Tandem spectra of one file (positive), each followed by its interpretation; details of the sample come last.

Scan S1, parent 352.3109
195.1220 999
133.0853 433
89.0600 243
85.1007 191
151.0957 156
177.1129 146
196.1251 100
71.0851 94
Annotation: Fragments with one fitting formula: 89.0600 C4H9O2+, 85.1007 C6H13+, 71.0851 C5H11+. Commonly read as 89.0600 (polyethylene glycol unit), though other structures fit. It comes off at 678 s.

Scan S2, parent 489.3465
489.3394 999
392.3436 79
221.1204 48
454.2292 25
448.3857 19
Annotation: Best ion formula, uncertain: C24H50NaO8+. Another ion of the same compound would help confirm this. It comes off at 747 s.

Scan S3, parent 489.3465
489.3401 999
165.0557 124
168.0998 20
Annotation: Best ion formula, uncertain: C24H50NaO8+. Another ion of the same compound would help confirm this. It comes off at 732 s.

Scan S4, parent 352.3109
195.1225 999 (C8H19O5+)
89.0598 546
133.0841 214
223.2022 109
151.0982 58
177.1113 51
206.0594 49
195.0515 37
336.2841 33
Annotation: [M+NH4]+ of C18H38O5; a weak lead is 2-[2-[2-(2-decoxyethoxy)ethoxy]ethoxy]ethanol, CCCCCCCCCCOCCOCCOCCOCCO or something close to it. This scan alone may not settle the call. (p = 0.52). It comes off at 711 s.
Structure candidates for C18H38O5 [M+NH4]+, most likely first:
  2-[2-[2-(2-decoxyethoxy)ethoxy]ethoxy]ethanol, CCCCCCCCCCOCCOCCOCCOCCO (0.52)
  2-[2-[2-[2-(8-methylnonoxy)ethoxy]ethoxy]ethoxy]ethanol, CC(C)CCCCCCCOCCOCCOCCOCCO (0.08)
  something else (0.40)

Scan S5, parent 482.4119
89.0590 999
177.1095 383
329.1705 114
370.1953 107
239.1465 92
103.0388 84 (C4H7O3+)
147.0790 45
Annotation: C25H56NO7+; most likely C25H52O7 as [M+NH4]+. No structure assigned. This scan alone may not settle the call. (p = 0.76). It comes off at 691 s.
Structure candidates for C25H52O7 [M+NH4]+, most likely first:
  CCCCCCCCCCCCCOCCOCCOCCOCCOCCOCCO (0.16)
  CCCCCCCCCCCC(C)OCCOCCOCCOCCOCCOCCO (in silico) (0.07)
  something else (0.77)

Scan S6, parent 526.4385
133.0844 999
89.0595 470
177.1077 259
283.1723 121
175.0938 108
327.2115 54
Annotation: Best ion formula, uncertain: C27H60NO8+. This scan alone may not settle the call. It comes off at 742 s.

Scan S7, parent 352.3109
195.1228 999 (C8H19O5+)
133.0851 619
89.0610 512
335.2749 189
275.1643 85
134.0910 80
90.0630 71
307.2964 47
336.2840 46
151.0978 43
334.2422 38
177.1113 31
Annotation: Best ion formula, uncertain: C18H42NO5+. Another ion of the same compound would help confirm this. (p = 0.66). It comes off at 745 s.

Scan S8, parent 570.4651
89.0597 999 (C4H9O2+)
183.1012 302 (C10H15O3+)
177.1090 236
133.0850 209 (C6H13O3+)
298.3410 148
97.1003 127 (C7H13+)
87.0446 99 (C4H7O2+)
299.0954 84
283.1667 72
194.0908 55
Annotation: Best ion formula, uncertain: C29H64NO9+. This scan alone may not settle the call. (p = 0.73). It comes off at 672 s.
Structure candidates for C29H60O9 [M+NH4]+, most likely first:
  CCCCCCCCCCCC(C)OCCOCCOCCOCCOCCOCCOCCOCCO (0.16)
  CCCCCCCCCCCCCOCCOCCOCCOCCOCCOCCOCCOCCO (0.09)
  something else (0.75)

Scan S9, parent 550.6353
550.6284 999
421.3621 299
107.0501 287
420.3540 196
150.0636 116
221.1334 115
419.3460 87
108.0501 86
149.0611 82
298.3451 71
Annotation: Best ion formula, uncertain: C38H80N+. This scan alone may not settle the call. It comes off at 754 s.

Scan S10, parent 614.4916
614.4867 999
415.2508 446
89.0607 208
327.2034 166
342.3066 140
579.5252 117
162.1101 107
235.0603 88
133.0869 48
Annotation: Best ion formula, uncertain: C31H68NO10+. This scan alone may not settle the call. It comes off at 640 s.

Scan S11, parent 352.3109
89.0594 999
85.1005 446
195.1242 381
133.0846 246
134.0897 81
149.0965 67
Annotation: Fragments with one fitting formula: 149.0965 C10H13O+, 89.0594 C4H9O2+, 85.1005 C6H13+. Commonly read as 89.0594 (polyethylene glycol unit), though other structures fit. It comes off at 762 s.

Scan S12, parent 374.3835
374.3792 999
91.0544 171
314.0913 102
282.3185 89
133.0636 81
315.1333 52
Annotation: Composition C26H48N+; not identified further. This scan alone may not settle the call. It comes off at 727 s.

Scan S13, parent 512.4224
327.2044 999
133.0853 972 (C6H13O3+)
495.3885 834 (C26H55O8+ loss of NH3)
90.0634 360
67.0548 242 (C5H7+)
101.0611 48
Annotation: C26H58NO8+; most likely C26H54O8 as [M+NH4]+. No structure assigned. Class: Organooxygen compounds. (p = 0.92). It comes off at 725 s.
Structure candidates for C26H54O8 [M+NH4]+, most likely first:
  Dodecylheptaglycol, CCCCCCCCCCCCOCCOCCOCCOCCOCCOCCOCCO (0.17)
  CCCCCCCCCCC(C)OCCOCCOCCOCCOCCOCCOCCO (in silico) (0.07)
  CCCCCCCC(CCCC)OCCOCCOCCOCCOCCOCCOCCO (0.06)
  something else (0.70)

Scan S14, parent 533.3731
106.9970 999 (C2H3O5+)
152.0990 418
143.0144 320
177.1081 167
Annotation: Best ion formula, uncertain: C26H54NaO9+. Another ion of the same compound would help confirm this. (p = 0.63). It comes off at 716 s.

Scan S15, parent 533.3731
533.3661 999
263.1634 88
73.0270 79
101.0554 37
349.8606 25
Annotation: Best ion formula, uncertain: C26H54NaO9+. Another ion of the same compound would help confirm this. It comes off at 736 s.

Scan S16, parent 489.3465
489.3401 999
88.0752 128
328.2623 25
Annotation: Best ion formula, uncertain: C24H50NaO8+. Another ion of the same compound would help confirm this. It comes off at 747 s.

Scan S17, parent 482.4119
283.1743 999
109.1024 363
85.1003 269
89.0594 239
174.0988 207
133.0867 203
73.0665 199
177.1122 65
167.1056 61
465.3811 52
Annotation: Fragments with one fitting formula: 133.0867 C6H13O3+, 89.0594 C4H9O2+, 85.1003 C6H13+. Commonly read as 133.0867 (polyethylene glycol unit), 89.0594 (polyethylene glycol unit), though other structures fit. It comes off at 645 s.

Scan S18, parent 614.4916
89.0606 999 (C4H9O2+)
133.0985 172
416.2568 106
85.0999 95
133.0805 87
288.1684 79
327.2042 69
131.0697 69 (C6H11O3+)
596.3218 61
415.2583 56
341.3066 49
Annotation: Best ion formula, uncertain: C31H68NO10+. This scan alone may not settle the call. (p = 0.71). It comes off at 677 s.
Structure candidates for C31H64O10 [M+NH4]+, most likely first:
  CCCCCCCCCCCCCOCCOCCOCCOCCOCCOCCOCCOCCOCCO (0.24)
  something else (0.76)

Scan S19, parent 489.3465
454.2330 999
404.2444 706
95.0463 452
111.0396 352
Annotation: Best ion formula, uncertain: C24H50NaO8+. Another ion of the same compound would help confirm this. It comes off at 732 s.

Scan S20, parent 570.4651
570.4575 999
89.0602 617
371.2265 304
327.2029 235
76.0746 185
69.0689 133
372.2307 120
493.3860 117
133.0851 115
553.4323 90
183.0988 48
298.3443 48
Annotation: Losses from the precursor: NH3 to 553.4323. Fragments with one fitting formula: 89.0602 C4H9O2+, 76.0746 C3H10NO+, 69.0689 C5H9+. Commonly read as 89.0602 (polyethylene glycol unit), though other structures fit. It comes off at 688 s.

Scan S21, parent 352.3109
195.1213 999 (C8H19O5+)
89.0605 609
133.0866 234
151.0953 231 (C6H15O4+)
107.0717 212
177.1111 202
335.2776 169 (C18H39O5+ loss of NH3)
Annotation: Best ion formula, uncertain: C18H42NO5+. This scan alone may not settle the call. (p = 0.64). It comes off at 646 s.
Structure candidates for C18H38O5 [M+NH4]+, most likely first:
  2-[2-[2-(2-decoxyethoxy)ethoxy]ethoxy]ethanol, CCCCCCCCCCOCCOCCOCCOCCO (0.34)
  something else (0.66)

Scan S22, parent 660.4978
89.0604 999 (C4H9O2+)
133.0875 957
87.0435 383 (C4H7O2+)
71.0859 259 (C5H11+)
643.4651 204 (C32H67O12+ loss of NH3)
660.4891 180 (C32H70NO12+ precursor)
239.1487 180 (C10H23O6+)
437.3232 123
338.1618 116
503.3015 86
115.0778 72
483.3751 69
Annotation: Best ion formula, uncertain: C32H70NO12+. This scan alone may not settle the call. (p = 0.53). It comes off at 755 s.

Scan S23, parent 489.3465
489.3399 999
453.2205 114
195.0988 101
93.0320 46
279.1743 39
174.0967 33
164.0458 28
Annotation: Best ion formula, uncertain: C24H50NaO8+. Another ion of the same compound would help confirm this. It comes off at 715 s.

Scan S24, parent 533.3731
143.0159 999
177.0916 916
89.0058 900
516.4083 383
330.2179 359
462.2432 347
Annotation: Best ion formula, uncertain: C26H54NaO9+. Another ion of the same compound would help confirm this. It comes off at 716 s.

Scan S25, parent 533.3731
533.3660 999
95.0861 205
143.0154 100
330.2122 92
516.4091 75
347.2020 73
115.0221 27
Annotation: Best ion formula, uncertain: C26H54NaO9+. Another ion of the same compound would help confirm this. It comes off at 736 s.

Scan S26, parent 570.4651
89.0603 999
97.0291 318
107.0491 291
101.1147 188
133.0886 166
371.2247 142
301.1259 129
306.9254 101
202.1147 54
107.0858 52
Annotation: Fragments with one fitting formula: 107.0858 C8H11+, 97.0291 C5H5O2+, 89.0603 C4H9O2+. Commonly read as 89.0603 (polyethylene glycol unit), though other structures fit. It comes off at 722 s.

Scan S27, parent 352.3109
89.0604 999
133.0867 224
177.1132 127
71.0873 110
107.0860 106 (C8H11+)
85.1016 84 (C6H13+)
251.1613 77
195.1217 68 (C8H19O5+)
97.0281 46 (C5H5O2+)
265.1776 45
Annotation: [M+NH4]+ of C18H38O5; a weak lead is 2-[2-[2-(2-decoxyethoxy)ethoxy]ethoxy]ethanol, CCCCCCCCCCOCCOCCOCCOCCO or something close to it. Class: Organooxygen compounds. (p = 0.52). It comes off at 711 s.
Structure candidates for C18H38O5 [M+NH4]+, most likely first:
  2-[2-[2-(2-decoxyethoxy)ethoxy]ethoxy]ethanol, CCCCCCCCCCOCCOCCOCCOCCO (0.34)
  2-[2-[2-[2-(8-methylnonoxy)ethoxy]ethoxy]ethoxy]ethanol, CC(C)CCCCCCCOCCOCCOCCOCCO (0.08)
  something else (0.58)

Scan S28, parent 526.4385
327.2016 999 (C14H31O8+)
133.0870 389
509.4108 257
89.0605 195
183.1785 185
71.0831 173
508.4788 150
510.4096 55
Annotation: Best ion formula, uncertain: C27H60NO8+. This scan alone may not settle the call. (p = 0.76). It comes off at 726 s.
Structure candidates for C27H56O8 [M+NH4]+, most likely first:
  CCCCCCCCCCCCCOCCOCCOCCOCCOCCOCCOCCO (0.10)
  CCCCCCCCCCCC(C)OCCOCCOCCOCCOCCOCCOCCO (in silico) (0.03)
  something else (0.87)

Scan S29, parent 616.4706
89.0603 999 (C4H9O2+)
76.0741 197
177.1130 174 (C8H17O4+)
133.0837 170
134.0878 152
115.0762 111 (C6H11O2+)
171.0652 90 (C8H11O4+)
221.1352 63
141.1616 59
599.4324 36
195.1195 36
Annotation: C30H66NO11+; most likely C30H62O11 as [M+NH4]+. No structure assigned. (p = 0.71). It comes off at 679 s.
Structure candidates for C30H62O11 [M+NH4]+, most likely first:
  CCCCCCCCCCOCCOCCOCCOCCOCCOCCOCCOCCOCCOCCO (0.29)
  something else (0.71)

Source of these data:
MS platform: 6560 Q-TOF LC/MS
Study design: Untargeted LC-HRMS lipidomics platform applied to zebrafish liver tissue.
Run type: pooled QC
Data set: Lipidomics of zebrafish liver tissues
Keywords: lipidomics
